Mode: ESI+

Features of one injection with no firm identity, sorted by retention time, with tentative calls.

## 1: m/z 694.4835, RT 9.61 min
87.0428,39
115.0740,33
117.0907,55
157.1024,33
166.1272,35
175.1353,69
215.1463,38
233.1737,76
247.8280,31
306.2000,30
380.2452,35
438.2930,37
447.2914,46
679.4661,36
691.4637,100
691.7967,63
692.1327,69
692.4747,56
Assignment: Low-mass fragments fit 117.0907 C6H13O2+.

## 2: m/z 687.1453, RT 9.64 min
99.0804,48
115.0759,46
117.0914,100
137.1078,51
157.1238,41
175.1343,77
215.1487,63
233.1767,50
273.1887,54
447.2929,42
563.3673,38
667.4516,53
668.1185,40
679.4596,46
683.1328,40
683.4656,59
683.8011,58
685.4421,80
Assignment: Low-mass fragments fit 137.1078 C8H13N2+, 117.0914 C6H13O2+, 99.0804 C6H11O+.

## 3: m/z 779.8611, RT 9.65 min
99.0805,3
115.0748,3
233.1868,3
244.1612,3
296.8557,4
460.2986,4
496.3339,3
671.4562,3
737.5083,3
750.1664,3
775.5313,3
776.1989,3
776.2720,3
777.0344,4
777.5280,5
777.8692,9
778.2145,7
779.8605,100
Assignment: Low-mass fragments fit 99.0805 C6H11O+.

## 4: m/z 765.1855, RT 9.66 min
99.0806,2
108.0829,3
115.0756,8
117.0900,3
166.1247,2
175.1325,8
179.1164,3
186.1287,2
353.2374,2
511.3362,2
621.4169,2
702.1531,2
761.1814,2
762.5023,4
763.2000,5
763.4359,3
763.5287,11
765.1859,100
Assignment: Best ion formula, uncertain: C32H38NaO20+. This scan alone may not settle the call.

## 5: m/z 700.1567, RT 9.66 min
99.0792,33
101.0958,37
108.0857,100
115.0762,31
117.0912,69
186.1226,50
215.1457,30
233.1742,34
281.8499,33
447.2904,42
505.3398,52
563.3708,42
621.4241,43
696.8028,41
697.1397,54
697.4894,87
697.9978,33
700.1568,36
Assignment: Low-mass fragments fit 117.0912 C6H13O2+, 101.0958 C6H13O+.

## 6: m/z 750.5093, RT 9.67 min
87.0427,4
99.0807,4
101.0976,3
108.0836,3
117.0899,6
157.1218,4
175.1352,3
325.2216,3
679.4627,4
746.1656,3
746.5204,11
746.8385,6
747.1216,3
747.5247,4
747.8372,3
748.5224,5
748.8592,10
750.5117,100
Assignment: Low-mass fragments fit 99.0807 C6H11O+.

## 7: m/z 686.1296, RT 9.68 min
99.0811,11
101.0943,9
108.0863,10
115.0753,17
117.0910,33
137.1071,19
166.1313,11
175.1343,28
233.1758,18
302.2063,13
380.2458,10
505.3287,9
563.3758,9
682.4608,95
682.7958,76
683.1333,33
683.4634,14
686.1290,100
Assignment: Low-mass fragments fit 137.1071 C8H13N2+, 117.0910 C6H13O2+, 115.0753 C6H11O2+.

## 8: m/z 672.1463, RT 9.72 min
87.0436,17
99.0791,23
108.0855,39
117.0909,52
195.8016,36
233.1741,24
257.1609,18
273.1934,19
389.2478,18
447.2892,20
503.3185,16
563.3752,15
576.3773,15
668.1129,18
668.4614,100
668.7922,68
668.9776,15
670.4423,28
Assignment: Low-mass fragments fit 117.0909 C6H13O2+, 87.0436 C4H7O2+.
